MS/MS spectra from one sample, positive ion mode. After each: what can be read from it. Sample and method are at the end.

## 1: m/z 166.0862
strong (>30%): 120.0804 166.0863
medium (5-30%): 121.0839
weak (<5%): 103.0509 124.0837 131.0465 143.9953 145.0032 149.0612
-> Tentative composition C9H12NO2+. This scan alone may not settle the call. RT 48 s.
Chance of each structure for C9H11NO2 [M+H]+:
  Phenylalanine, NC(Cc1ccccc1)C(=O)O, p=0.22
  not listed, p=0.78
Assigned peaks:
  120.0804: C8H10N+ (loss of CH2O2)
  166.0863: C9H12NO2+ precursor

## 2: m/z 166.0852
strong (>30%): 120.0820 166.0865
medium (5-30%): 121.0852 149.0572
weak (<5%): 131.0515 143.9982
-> Likely Phenylalanine, NC(Cc1ccccc1)C(=O)O (C9H11NO2, [M+H]+). RT 50 s.
Chance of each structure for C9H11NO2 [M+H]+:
  Phenylalanine, NC(Cc1ccccc1)C(=O)O, p=0.87
  not listed, p=0.13
Assigned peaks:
  120.0820: C8H10N+ phenylalanine immonium
  166.0865: C9H12NO2+ precursor

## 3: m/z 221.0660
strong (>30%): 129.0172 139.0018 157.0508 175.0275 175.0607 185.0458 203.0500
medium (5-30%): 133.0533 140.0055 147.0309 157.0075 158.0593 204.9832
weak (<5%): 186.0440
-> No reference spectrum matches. Candidate ion formulas, none certain: C9H9N4O3+, score 0.55; C8H13O7+, score 0.40. The first would be C9H8N4O3 as [M+H]+. If C9H9N4O3+: peaks explained: 185.0458 C9H5N4O+, 175.0607 C8H7N4O+, 157.0508 C8H5N4+. Precursor loses 2 H2O to 185.0458, CH2O2 to 175.0607, CH2O2 + H2O to 157.0508. RT 56 s.

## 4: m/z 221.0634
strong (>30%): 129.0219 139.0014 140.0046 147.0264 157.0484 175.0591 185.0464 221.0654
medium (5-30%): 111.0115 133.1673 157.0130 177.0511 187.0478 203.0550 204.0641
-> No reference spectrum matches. Formula: undetermined. Precursor loses CH2O2 to 175.0591, CH2O2 + H2O to 157.0484. RT 58 s.

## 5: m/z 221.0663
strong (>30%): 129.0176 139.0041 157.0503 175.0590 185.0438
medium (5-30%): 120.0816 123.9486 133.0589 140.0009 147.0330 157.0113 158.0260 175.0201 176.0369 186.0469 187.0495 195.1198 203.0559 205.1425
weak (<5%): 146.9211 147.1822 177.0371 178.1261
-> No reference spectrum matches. Candidate ion formulas, none certain: C8H13O7+, score 0.69. The first would be C8H12O7 as [M+H]+. If C8H13O7+: peaks explained: 203.0559 C8H11O6+, 185.0438 C8H9O5+, 175.0590 C7H11O5+, 157.0503 C7H9O4+, 129.0176 C5H5O4+. Precursor loses H2O to 203.0559, CH2O2 + H2O to 157.0503. RT 77 s.

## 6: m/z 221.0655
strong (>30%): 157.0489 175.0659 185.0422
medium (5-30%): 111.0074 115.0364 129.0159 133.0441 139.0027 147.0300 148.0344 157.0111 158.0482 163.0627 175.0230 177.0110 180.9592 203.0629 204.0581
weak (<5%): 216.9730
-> Tentative composition C8H13O7+. This spectrum alone may not be enough to confirm it. RT 80 s.

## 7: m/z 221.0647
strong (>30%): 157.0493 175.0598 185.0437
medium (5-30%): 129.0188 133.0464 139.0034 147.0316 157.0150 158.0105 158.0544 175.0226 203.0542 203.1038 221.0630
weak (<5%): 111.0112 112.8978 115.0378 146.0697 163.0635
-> Ion C8H13O7+, likely [M+H]+ of C8H12O7; structure open. This scan alone may not settle the call. RT 86 s.
Assigned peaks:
  129.0188: C5H5O4+ (loss of C3H8O3)
  157.0493: C7H9O4+ (loss of CH2O2 + H2O)
  175.0226: C6H7O6+ (loss of C2H6O)
  175.0598: C7H11O5+ (loss of CH2O2)
  185.0437: C8H9O5+ (loss of 2 H2O)
  203.0542: C8H11O6+ (loss of H2O)

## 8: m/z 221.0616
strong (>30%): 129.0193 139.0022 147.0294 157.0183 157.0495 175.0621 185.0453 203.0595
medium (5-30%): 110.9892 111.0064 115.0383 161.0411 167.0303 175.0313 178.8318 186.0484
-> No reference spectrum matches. Formula: undetermined. Precursor loses C2H4O2 to 161.0411. Small ions: 129.0193 C5H5O4+. RT 90 s.

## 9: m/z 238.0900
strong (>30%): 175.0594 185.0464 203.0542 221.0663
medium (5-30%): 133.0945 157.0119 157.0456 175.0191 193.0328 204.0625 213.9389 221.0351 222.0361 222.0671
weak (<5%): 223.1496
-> Tentative composition C8H16NO7+. This scan alone may not settle the call. RT 90 s.
Assigned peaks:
  175.0594: C7H11O5+ (loss of CH5NO2)
  203.0542: C8H11O6+ (loss of H2O + NH3)
  221.0663: C8H13O7+ (loss of NH3)

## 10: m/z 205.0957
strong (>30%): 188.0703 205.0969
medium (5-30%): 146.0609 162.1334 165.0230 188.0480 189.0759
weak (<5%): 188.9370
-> Likely Tryptophan, NC(Cc1c[nH]c2ccccc12)C(=O)O (C11H12N2O2, [M+H]+). Likely class: Indoles and derivatives. RT 92 s.
Chance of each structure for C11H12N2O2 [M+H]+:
  Tryptophan, NC(Cc1c[nH]c2ccccc12)C(=O)O, p=0.80
  not listed, p=0.20
Assigned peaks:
  146.0609: C9H8NO+ (loss of C2H5NO)
  188.0703: C11H10NO2+ (loss of NH3)
  205.0969: C11H13N2O2+ precursor

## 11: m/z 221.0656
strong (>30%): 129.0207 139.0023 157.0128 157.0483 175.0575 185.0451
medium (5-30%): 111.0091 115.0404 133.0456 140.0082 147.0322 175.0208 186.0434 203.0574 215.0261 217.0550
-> Composition C8H13O7+; not identified further. This ion alone may not settle the call. RT 92 s.

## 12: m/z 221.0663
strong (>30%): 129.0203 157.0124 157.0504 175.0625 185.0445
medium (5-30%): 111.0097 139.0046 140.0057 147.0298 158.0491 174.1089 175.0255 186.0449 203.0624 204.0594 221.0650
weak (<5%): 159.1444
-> Tentative composition C8H13O7+. This ion alone may not settle the call. RT 95 s.
Assigned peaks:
  147.0298: C5H7O5+ (loss of C3H6O2)
  157.0124: C6H5O5+ (loss of C2H8O2)
  157.0504: C7H9O4+ (loss of CH2O2 + H2O)
  185.0445: C8H9O5+ (loss of 2 H2O)
  221.0650: C8H13O7+ precursor

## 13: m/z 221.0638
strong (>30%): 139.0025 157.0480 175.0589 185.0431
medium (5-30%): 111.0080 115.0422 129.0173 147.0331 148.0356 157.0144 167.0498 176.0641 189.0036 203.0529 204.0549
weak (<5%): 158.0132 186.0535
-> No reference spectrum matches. Formula: undetermined. Precursor loses H2O to 203.0529, 2 H2O to 185.0431, CH2O2 to 175.0589, CH2O2 + H2O to 157.0480. RT 95 s.

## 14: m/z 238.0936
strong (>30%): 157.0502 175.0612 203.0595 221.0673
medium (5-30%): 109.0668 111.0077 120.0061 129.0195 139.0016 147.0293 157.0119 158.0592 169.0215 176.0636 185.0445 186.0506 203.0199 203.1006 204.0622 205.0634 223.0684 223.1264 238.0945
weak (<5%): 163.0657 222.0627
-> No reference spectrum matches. Formula: undetermined. Precursor loses NH3 to 221.0673. RT 96 s.

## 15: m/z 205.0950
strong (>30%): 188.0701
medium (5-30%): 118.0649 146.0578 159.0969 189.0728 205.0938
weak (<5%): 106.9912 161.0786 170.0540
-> Tentative composition C9H14N2NaO2+. This ion alone may not settle the call. RT 98 s.

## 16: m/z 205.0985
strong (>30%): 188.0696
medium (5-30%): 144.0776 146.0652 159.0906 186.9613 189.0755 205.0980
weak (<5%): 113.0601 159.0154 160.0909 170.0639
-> Tentatively Tryptophan, NC(Cc1c[nH]c2ccccc12)C(=O)O (C11H12N2O2, [M+H]+). This scan alone may not settle the call. RT 100 s.
Chance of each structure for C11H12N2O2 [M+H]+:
  Tryptophan, NC(Cc1c[nH]c2ccccc12)C(=O)O, p=0.53
  not listed, p=0.47
Assigned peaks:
  159.0906: C10H11N2+ (loss of CH2O2)
  188.0696: C11H10NO2+ (loss of NH3)
  205.0980: C11H13N2O2+ precursor

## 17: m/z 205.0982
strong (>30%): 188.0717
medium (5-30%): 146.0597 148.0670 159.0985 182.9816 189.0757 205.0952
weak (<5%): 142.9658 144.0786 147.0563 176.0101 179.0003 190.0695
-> [M+H]+ of C11H12N2O2; a weak lead is Tryptophan, NC(Cc1c[nH]c2ccccc12)C(=O)O or something close to it. This scan alone may not settle the call. RT 102 s.
Chance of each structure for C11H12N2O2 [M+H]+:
  Tryptophan, NC(Cc1c[nH]c2ccccc12)C(=O)O, p=0.41
  not listed, p=0.59
Assigned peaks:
  146.0597: C9H8NO+ (loss of C2H5NO)
  147.0563: C8H7N2O+ (loss of C3H6O)
  188.0717: C11H10NO2+ (loss of NH3)
  205.0952: C11H13N2O2+ precursor

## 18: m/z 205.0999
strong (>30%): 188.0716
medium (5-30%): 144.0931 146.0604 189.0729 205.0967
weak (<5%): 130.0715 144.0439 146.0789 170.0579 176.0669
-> Ion C11H13N2O2+, likely [M+H]+ of C11H12N2O2; structure open. RT 103 s.
Chance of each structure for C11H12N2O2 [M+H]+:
  2-(1H-indol-3-ylmethylamino)acetic acid, O=C(O)CNCc1c[nH]c2ccccc12, p=0.20
  Tryptophan, NC(Cc1c[nH]c2ccccc12)C(=O)O, p=0.04
  not listed, p=0.76
Assigned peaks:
  144.0439: C9H6NO+ (loss of C2H7NO)
  146.0604: C9H8NO+ (loss of C2H5NO)
  188.0716: C11H10NO2+ (loss of NH3)
  205.0967: C11H13N2O2+ precursor

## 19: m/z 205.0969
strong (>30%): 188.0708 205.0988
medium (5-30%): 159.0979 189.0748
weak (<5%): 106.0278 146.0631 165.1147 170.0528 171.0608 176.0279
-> Ion C11H13N2O2+, likely [M+H]+ of C11H12N2O2; structure open. This scan alone may not settle the call. RT 104 s.
Chance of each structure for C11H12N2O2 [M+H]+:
  2-(1H-indol-3-ylmethylamino)acetic acid, O=C(O)CNCc1c[nH]c2ccccc12, p=0.12
  Tryptophan, NC(Cc1c[nH]c2ccccc12)C(=O)O, p=0.06
  not listed, p=0.82
Assigned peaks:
  188.0708: C11H10NO2+ (loss of NH3)
  205.0988: C11H13N2O2+ precursor

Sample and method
Organism: Homo sapiens
MS platform: maXis
Preparation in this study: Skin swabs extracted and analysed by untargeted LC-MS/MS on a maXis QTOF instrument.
Sample: material: skin swab; clinical group: psoriasis
Study: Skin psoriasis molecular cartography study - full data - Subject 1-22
Keywords: Skin, Psoriasis
